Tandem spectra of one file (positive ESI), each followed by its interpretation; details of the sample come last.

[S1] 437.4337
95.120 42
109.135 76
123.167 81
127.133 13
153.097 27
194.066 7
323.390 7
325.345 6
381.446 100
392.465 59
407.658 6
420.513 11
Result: Composition C29H57O2+; not identified further. This scan alone may not settle the call. Some main peaks are unassigned, so the spectrum may be mixed. It comes off at 2491 s.

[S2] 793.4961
337.379 4
359.413 4
431.324 15 C22H49NaO4P+
457.317 100
483.409 24
775.723 10
Result: Best ion formula, uncertain: C42H75NaO10P+. It comes off at 2492 s.

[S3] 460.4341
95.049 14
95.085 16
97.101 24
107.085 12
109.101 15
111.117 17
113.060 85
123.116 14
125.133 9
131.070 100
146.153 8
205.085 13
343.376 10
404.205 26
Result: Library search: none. Ranked ion formulas (unconfirmed): C27H58NO4+ (score 0.61, explains 81%). If C27H58NO4+: fragments: 131.070 C6H11O3+, 125.133 C9H17+, 123.116 C9H15+, 113.060 C6H9O2+, 111.117 C8H15+, 109.101 C8H13+, 107.085 C8H11+, 97.101 C7H13+, 95.085 C7H11+, 95.049 C6H7O+. It comes off at 2493 s.

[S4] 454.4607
109.101 5 C8H13+
123.116 5 C9H15+
140.107 9
143.118 20
144.121 7
183.174 25 C12H23O+
211.205 7 C14H27O+
239.237 15 C16H31O+
267.268 15 C18H35O+
366.369 5
422.401 5
436.415 5
436.487 14
454.463 100 C29H60NO2+ precursor
Result: Best ion formula, uncertain: C29H60NO2+. This ion alone may not settle the call. It comes off at 2494 s.

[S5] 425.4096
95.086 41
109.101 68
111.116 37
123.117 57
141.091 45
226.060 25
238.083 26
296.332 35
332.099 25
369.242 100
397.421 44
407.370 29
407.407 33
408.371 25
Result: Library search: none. Formula: undetermined. By mass alone: 123.117 C9H15+, 111.116 C8H15+, 109.101 C8H13+, 95.086 C7H11+. It comes off at 2498 s.

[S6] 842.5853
124.937 6
125.000 4 C2H6O4P+
142.948 5
184.073 100 C5H15NO4P+
227.199 5 C14H27O2+
259.169 29 C17H23O2+
260.172 13
461.201 7
462.202 6
479.212 10
480.216 7
487.219 4
505.228 8
506.236 9
Result: Likely formula C46H84NO10P ([M+H]+, ion C46H85NO10P+). Class: Glycerophospholipids. It comes off at 2499 s.

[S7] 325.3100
95.085 81 C7H11+
97.101 100 C7H13+
109.101 67 C8H13+
111.080 25 C7H11O+
111.117 51 C8H15+
121.101 46 C9H13+
123.117 65 C9H15+
135.116 30 C10H15+
139.112 28 C9H15O+
151.148 35 C11H19+
163.148 31 C12H19+
177.163 32 C13H21+
289.289 66 C21H37+
307.299 72 C21H39O+
Result: Likely formula C21H40O2 ([M+H]+, ion C21H41O2+). It comes off at 2510 s.

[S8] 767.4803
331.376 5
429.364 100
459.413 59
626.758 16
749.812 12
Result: Likely formula C40H73O10P ([M+Na]+, ion C40H73NaO10P+). This scan alone may not settle the call. It comes off at 2512 s.

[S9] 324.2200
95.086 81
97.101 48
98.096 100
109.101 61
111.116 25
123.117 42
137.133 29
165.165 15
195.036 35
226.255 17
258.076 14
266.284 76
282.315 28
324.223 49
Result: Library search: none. Formula: undetermined. By mass alone: 137.133 C10H17+, 123.117 C9H15+, 111.116 C8H15+, 109.101 C8H13+, 98.096 C6H12N+, 97.101 C7H13+, 95.086 C7H11+. It comes off at 2512 s.

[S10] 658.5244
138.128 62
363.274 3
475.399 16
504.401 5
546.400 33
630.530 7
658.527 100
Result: Likely inorganic or metal-containing ion. This scan alone may not settle the call. It comes off at 2523 s.

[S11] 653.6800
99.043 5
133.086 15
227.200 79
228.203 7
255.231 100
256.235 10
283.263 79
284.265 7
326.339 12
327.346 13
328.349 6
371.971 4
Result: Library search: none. Ranked ion formulas (unconfirmed): C43H89O3+ (score 0.59, explains 52%). Top candidate: [M+H]+ of C43H88O3. If C43H89O3+: peaks explained: 283.263 C18H35O2+, 255.231 C16H31O2+, 227.200 C14H27O2+. It comes off at 2541 s.

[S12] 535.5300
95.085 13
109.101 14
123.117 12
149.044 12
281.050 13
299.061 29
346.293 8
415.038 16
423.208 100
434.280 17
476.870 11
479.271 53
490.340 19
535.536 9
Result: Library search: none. Formula: undetermined. By mass alone: 123.117 C9H15+, 109.101 C8H13+, 95.085 C7H11+. It comes off at 2543 s.

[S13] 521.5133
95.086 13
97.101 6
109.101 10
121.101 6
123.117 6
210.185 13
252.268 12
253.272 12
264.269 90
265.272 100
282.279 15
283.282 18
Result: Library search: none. Formula: undetermined. By mass alone: 123.117 C9H15+, 121.101 C9H13+, 109.101 C8H13+, 97.101 C7H13+, 95.086 C7H11+. It comes off at 2545 s.

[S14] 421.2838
136.076 2 C8H10NO+
251.081 26 C15H11N2O2+
308.152 30 C19H20N2O2+•
309.159 38 C19H21N2O2+
321.159 5 C20H21N2O2+
350.199 54 C22H26N2O2+•
351.206 3 C22H27N2O2+
403.274 3 C27H35N2O+
421.285 100 C27H37N2O2+ precursor
Result: Likely formula C27H36N2O2 ([M+H]+, ion C27H37N2O2+). Class: Anthracenes. It comes off at 2547 s.
Ranked candidates for C27H36N2O2 [M+H]+: CCCCCCCCNc1ccc(NCCCCC)c2c1C(=O)c1ccccc1C2=O (in silico): 0.16; CCCCC(CC)CNc1ccc(NCCC(C)C)c2c1C(=O)c1ccccc1C2=O: 0.12; not listed: 0.72

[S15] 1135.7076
252.268 8 C17H34N+
264.268 100 C18H34N+
274.092 15 C11H16NO7+
282.279 13 C18H36NO+
292.103 4 C11H18NO8+
502.497 6 C34H64NO+
504.514 7 C34H66NO+
520.508 13
Result: [M+H-H2O]+ of C57H104N2O21; a weak lead is GM3 d18:1/16:0, CCCCCCCCCCCCCC=CC(O)C(COC1OC(CO)C(OC2OC(CO)C(O)C(OC3(C(=O)O)CC(O)C(NC(C)=O)C(C(O)C(O)CO)O3)C2O)C(O)C1O)NC(=O)CCCCCCCCCCCCCCC or something close to it. Class: Sphingolipids. It comes off at 2550 s.
Ranked candidates for C57H104N2O21 [M+H-H2O]+: GM3 d18:1/16:0, CCCCCCCCCCCCCC=CC(O)C(COC1OC(CO)C(OC2OC(CO)C(O)C(OC3(C(=O)O)CC(O)C(NC(C)=O)C(C(O)C(O)CO)O3)C2O)C(O)C1O)NC(=O)CCCCCCCCCCCCCCC: 0.30; not listed: 0.70

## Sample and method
Species: Homo sapiens
MS platform: LTQ Orbitrap Velos
Material: primary human airway epithelial cells
Time: 48 h
Method: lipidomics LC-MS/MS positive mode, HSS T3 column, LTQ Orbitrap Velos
Treatment: mock infection
Project: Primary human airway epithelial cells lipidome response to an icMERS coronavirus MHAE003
